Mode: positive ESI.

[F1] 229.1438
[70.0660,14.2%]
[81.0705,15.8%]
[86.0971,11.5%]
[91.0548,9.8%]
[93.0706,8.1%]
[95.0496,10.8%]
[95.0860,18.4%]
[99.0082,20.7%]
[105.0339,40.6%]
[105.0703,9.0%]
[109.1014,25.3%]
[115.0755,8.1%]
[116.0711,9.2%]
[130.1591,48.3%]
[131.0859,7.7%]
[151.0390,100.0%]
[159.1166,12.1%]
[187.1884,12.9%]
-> By mass alone: 115.0755 C6H11O2+, 109.1014 C8H13+, 99.0082 C4H3O3+, 95.0860 C7H11+, 95.0496 C6H7O+, 81.0705 C6H9+. Formula: undetermined. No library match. Retention time: 11.9 min.

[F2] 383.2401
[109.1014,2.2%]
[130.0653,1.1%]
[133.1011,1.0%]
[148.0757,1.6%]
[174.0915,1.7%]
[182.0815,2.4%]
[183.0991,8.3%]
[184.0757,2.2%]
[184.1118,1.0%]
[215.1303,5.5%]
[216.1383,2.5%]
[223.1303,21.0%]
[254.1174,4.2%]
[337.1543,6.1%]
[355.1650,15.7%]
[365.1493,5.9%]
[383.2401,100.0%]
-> By mass alone: 130.0653 C9H8N+, 109.1014 C8H13+. Formula: undetermined. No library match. Retention time: 11.9 min.

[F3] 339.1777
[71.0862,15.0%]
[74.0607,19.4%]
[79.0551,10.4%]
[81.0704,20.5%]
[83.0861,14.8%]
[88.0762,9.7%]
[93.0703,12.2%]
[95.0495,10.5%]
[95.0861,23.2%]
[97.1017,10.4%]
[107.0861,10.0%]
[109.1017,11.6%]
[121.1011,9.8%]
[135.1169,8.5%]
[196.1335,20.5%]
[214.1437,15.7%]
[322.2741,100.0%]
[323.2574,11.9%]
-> By mass alone: 135.1169 C10H15+, 121.1011 C9H13+, 109.1017 C8H13+, 107.0861 C8H11+, 97.1017 C7H13+, 95.0861 C7H11+, 95.0495 C6H7O+, 93.0703 C7H9+, 88.0762 C4H10NO+, 83.0861 C6H11+, 81.0704 C6H9+, 74.0607 C3H8NO+. Formula: undetermined. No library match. Retention time: 12.0 min.

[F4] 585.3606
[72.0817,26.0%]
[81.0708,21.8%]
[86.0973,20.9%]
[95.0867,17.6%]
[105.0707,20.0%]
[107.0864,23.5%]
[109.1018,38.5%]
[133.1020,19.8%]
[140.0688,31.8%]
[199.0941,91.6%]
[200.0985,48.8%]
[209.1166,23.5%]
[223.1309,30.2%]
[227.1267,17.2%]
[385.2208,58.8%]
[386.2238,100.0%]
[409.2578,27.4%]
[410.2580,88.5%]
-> By mass alone: 109.1018 C8H13+. Formula: undetermined. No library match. Retention time: 12.0 min.

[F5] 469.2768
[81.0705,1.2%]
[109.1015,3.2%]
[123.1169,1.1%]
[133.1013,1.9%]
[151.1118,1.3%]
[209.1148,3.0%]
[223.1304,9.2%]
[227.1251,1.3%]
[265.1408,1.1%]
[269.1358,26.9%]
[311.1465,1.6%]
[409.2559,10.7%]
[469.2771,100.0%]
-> Best ion formula, uncertain: C23H42NaO8+. This ion alone may not settle the call. Retention time: 12.1 min.
Fragment ions: 81.0705: C6H9+; 109.1015: C8H13+; 123.1169: C9H15+; 133.1013: C10H13+; 151.1118: C10H15O+; 209.1148: C10H18NaO3+; 223.1304: C11H20NaO3+; 227.1251: C10H20NaO4+; 265.1408: C13H22NaO4+; 269.1358: C12H22NaO5+; 311.1465: C14H24NaO6+; 409.2559: C21H38NaO6+; 469.2771: C23H42NaO8+ (precursor)

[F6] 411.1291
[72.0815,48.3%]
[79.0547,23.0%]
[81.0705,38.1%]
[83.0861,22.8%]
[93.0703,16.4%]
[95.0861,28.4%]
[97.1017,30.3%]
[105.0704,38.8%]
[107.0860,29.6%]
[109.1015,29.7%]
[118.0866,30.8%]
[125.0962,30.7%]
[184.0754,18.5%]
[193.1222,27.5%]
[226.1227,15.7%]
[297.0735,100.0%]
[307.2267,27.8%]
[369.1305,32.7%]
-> By mass alone: 125.0962 C8H13O+, 118.0866 C5H12NO2+, 109.1015 C8H13+, 107.0860 C8H11+, 105.0704 C8H9+, 97.1017 C7H13+, 95.0861 C7H11+, 93.0703 C7H9+, 83.0861 C6H11+, 81.0705 C6H9+, 79.0547 C6H7+. Formula: undetermined. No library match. Retention time: 12.3 min.

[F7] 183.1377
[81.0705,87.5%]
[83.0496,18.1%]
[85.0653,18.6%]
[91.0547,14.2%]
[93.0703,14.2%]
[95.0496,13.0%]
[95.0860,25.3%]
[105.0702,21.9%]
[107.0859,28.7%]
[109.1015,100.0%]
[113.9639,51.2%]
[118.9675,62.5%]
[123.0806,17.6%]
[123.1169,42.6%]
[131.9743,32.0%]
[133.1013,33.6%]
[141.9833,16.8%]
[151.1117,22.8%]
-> Likely formula C11H18O2 ([M+H]+, ion C11H19O2+). Retention time: 12.4 min.
Fragment ions: 81.0705: C6H9+; 83.0496: C5H7O+; 85.0653: C5H9O+; 91.0547: C7H7+; 93.0703: C7H9+; 95.0496: C6H7O+; 95.0860: C7H11+; 105.0702: C8H9+; 107.0859: C8H11+; 109.1015: C8H13+; 123.0806: C8H11O+; 123.1169: C9H15+; 133.1013: C10H13+; 151.1117: C10H15O+

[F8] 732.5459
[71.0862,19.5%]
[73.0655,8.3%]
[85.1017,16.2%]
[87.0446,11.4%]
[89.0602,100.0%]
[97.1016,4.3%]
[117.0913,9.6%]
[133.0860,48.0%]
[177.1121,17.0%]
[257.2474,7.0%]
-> Tentatively CCCCCCCCCCCCOCCOCCOCCOCCOCCOCCOCCOCCOCCOCCOCCOCCO or a related isomer (C36H74O13, [M+NH4]+). Retention time: 13.2 min.
Structure candidates for C36H74O13 [M+NH4]+, most likely first: CCCCCCCCCCCCOCCOCCOCCOCCOCCOCCOCCOCCOCCOCCOCCOCCO: 0.54; not listed: 0.46
Fragment ions: 71.0862: C5H11+; 73.0655: C4H9O+; 85.1017: C6H13+; 87.0446: C4H7O2+; 89.0602: C4H9O2+; 97.1016: C7H13+; 117.0913: C6H13O2+; 133.0860: C6H13O3+; 177.1121: C8H17O4+; 257.2474: C16H33O2+

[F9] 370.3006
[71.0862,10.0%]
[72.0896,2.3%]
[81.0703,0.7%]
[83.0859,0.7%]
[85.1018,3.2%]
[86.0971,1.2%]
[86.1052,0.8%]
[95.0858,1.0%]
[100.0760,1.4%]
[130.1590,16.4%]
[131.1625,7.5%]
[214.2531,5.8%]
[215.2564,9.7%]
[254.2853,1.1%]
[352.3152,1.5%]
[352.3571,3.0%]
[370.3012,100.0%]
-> By mass alone: 130.1590 C8H20N+, 100.0760 C5H10NO+, 95.0858 C7H11+. Formula: undetermined. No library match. Retention time: 14.4 min.

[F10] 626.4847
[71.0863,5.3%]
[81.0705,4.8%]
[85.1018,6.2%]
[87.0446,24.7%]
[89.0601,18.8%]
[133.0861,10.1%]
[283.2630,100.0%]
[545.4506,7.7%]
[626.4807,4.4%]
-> Likely CCCCCCCCCCCCCCCC(=O)OCCOCCOCCOCCOCCOCCOCCOCCO or a close isomer (C32H64O10, [M+NH4]+). Retention time: 14.5 min.
Structure candidates for C32H64O10 [M+NH4]+, most likely first: CCCCCCCCCCCCCCCC(=O)OCCOCCOCCOCCOCCOCCOCCOCCO: 0.73; not listed: 0.27
Fragment ions: 71.0863: C5H11+; 81.0705: C6H9+; 85.1018: C6H13+; 87.0446: C4H7O2+; 89.0601: C4H9O2+; 133.0861: C6H13O3+; 283.2630: C18H35O2+; 626.4807: C32H68NO10+ (precursor)

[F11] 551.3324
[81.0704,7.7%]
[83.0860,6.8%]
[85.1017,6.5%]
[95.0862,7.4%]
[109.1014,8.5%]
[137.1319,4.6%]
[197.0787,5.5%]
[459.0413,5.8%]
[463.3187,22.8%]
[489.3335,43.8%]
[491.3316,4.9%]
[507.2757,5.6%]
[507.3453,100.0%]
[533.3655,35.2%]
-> By mass alone: 109.1014 C8H13+, 95.0862 C7H11+, 85.1017 C6H13+, 83.0860 C6H11+, 81.0704 C6H9+. Formula: undetermined. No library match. Retention time: 14.7 min.

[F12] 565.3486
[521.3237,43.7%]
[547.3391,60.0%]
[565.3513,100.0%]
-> Neutral losses: H2O to 547.3391. Tentative formulas, best first: C30H49N2O8+ (score 0.86, explains 83%); C33H50NaO6+ (score 0.09, explains 83%). Top candidate: [M+H]+ of C30H48N2O8. Under C30H49N2O8+: main product ions: 547.3391 C30H47N2O7+, 521.3237 C28H45N2O7+. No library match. Retention time: 15.0 min.

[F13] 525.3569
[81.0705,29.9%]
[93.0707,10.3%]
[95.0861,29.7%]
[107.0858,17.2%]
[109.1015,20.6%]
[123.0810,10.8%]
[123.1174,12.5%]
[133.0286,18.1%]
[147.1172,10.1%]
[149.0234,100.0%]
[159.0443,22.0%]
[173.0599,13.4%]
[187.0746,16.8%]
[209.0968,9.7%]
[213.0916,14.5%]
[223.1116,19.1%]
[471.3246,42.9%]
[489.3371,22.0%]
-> Neutral losses: 2 H2O to 489.3371. By mass alone: 147.1172 C11H15+, 123.1174 C9H15+, 123.0810 C8H11O+, 109.1015 C8H13+, 107.0858 C8H11+, 95.0861 C7H11+, 81.0705 C6H9+. Formula: undetermined. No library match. Retention time: 15.0 min.

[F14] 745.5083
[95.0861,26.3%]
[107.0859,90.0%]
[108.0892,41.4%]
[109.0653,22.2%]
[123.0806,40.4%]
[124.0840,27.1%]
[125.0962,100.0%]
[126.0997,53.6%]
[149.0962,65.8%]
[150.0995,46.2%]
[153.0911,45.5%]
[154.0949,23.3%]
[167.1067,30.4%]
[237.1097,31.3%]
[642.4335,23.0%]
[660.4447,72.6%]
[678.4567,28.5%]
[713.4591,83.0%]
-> By mass alone: 149.0962 C10H13O+, 125.0962 C8H13O+, 123.0806 C8H11O+, 109.0653 C7H9O+, 107.0859 C8H11+, 95.0861 C7H11+. Formula: undetermined. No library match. Retention time: 15.3 min.

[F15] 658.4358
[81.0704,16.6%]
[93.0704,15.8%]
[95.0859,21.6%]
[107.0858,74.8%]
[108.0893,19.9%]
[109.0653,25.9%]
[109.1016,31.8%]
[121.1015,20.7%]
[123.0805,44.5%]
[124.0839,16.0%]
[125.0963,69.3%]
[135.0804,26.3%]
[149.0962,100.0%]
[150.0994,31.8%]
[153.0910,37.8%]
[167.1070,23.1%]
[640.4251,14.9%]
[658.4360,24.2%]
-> Neutral losses: H2O to 640.4251. Tentative formulas, best first: C31H64NO13+ (score 0.77, explains 83%). Under C31H64NO13+: assigned ions: 167.1070 C10H15O2+, 153.0910 C9H13O2+, 149.0962 C10H13O+, 135.0804 C9H11O+, 125.0963 C8H13O+, 123.0805 C8H11O+, 121.1015 C9H13+, 109.1016 C8H13+, 109.0653 C7H9O+, 107.0858 C8H11+, 95.0859 C7H11+, 93.0704 C7H9+, 81.0704 C6H9+. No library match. Retention time: 15.4 min.

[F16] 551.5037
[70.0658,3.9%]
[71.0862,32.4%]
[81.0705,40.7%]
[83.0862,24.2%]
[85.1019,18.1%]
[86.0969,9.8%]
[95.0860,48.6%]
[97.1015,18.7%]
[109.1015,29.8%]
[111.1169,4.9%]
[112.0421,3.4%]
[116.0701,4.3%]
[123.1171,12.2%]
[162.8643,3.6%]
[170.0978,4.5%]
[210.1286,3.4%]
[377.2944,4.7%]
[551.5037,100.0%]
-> By mass alone: 123.1171 C9H15+, 111.1169 C8H15+, 109.1015 C8H13+, 97.1015 C7H13+, 95.0860 C7H11+, 86.0969 C5H12N+, 81.0705 C6H9+. Commonly read as 86.0969 (leucine or isoleucine immonium), though other structures fit. Formula: undetermined. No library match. Retention time: 15.5 min.

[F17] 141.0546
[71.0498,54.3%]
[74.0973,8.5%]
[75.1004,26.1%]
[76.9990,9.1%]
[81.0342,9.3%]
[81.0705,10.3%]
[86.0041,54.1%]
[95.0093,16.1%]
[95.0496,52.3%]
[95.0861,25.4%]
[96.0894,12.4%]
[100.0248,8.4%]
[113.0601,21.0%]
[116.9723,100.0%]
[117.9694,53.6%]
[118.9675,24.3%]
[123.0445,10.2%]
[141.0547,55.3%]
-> Ion formula C7H9O3+; adduct and structure open. Retention time: 15.6 min.

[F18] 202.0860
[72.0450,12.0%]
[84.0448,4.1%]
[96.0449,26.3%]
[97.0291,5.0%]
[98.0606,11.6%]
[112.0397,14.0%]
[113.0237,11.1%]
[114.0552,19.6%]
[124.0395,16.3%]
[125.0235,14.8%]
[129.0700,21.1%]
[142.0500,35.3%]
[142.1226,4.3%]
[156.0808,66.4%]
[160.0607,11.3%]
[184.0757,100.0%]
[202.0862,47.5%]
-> Neutral losses: H2O to 184.0757, CH2O2 to 156.0808, C6H6 to 124.0395. By mass alone: 156.0808 C11H10N+, 129.0700 C10H9+, 124.0395 C6H6NO2+, 114.0552 C5H8NO2+, 112.0397 C5H6NO2+, 98.0606 C5H8NO+, 96.0449 C5H6NO+, 72.0450 C3H6NO+. Formula: undetermined. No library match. Retention time: 15.7 min.

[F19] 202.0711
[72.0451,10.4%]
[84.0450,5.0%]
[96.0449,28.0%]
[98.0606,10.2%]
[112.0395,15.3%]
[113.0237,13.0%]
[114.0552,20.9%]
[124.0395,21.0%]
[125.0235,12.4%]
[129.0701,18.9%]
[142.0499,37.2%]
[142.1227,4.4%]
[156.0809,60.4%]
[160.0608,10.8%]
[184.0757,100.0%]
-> Neutral losses: C2H2O to 160.0608, C2H4O2 to 142.0499. By mass alone: 160.0608 C6H10NO4+, 142.0499 C6H8NO3+, 125.0235 C6H5O3+, 124.0395 C6H6NO2+, 114.0552 C5H8NO2+, 113.0237 C5H5O3+, 112.0395 C5H6NO2+, 98.0606 C5H8NO+, 96.0449 C5H6NO+. Formula: undetermined. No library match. Retention time: 15.8 min.

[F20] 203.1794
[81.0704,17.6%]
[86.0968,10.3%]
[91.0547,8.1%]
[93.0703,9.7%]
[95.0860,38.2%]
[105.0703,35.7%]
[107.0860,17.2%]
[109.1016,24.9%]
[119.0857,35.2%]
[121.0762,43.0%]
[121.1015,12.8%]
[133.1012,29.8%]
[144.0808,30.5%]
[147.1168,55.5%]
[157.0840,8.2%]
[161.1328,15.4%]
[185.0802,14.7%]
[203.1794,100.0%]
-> Neutral losses: C3H6 to 161.1328, C4H8 to 147.1168. By mass alone: 161.1328 C12H17+, 147.1168 C11H15+, 133.1012 C10H13+, 121.1015 C9H13+, 119.0857 C9H11+, 109.1016 C8H13+, 107.0860 C8H11+, 105.0703 C8H9+, 95.0860 C7H11+, 93.0703 C7H9+, 91.0547 C7H7+, 81.0704 C6H9+. Formula: undetermined. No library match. Retention time: 15.9 min.

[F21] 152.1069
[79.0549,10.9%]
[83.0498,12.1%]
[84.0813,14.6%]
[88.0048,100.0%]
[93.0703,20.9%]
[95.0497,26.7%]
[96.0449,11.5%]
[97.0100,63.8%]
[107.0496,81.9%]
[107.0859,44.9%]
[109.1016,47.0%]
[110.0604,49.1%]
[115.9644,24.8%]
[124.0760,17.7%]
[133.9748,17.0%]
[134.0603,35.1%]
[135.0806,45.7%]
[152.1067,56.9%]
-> Ion formula C9H14NO+; adduct and structure open. Retention time: 15.9 min.
Fragment ions: 79.0549: C6H7+; 83.0498: C5H7O+; 84.0813: C5H10N+; 93.0703: C7H9+; 95.0497: C6H7O+; 96.0449: C5H6NO+; 107.0496: C7H7O+; 107.0859: C8H11+; 109.1016: C8H13+; 110.0604: C6H8NO+; 124.0760: C7H10NO+; 135.0806: C9H11O+; 152.1067: C9H14NO+ (precursor)

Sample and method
Instrument: Q Exactive
Extract: methanol
Run type: medium control
Medium: YMS
Dataset: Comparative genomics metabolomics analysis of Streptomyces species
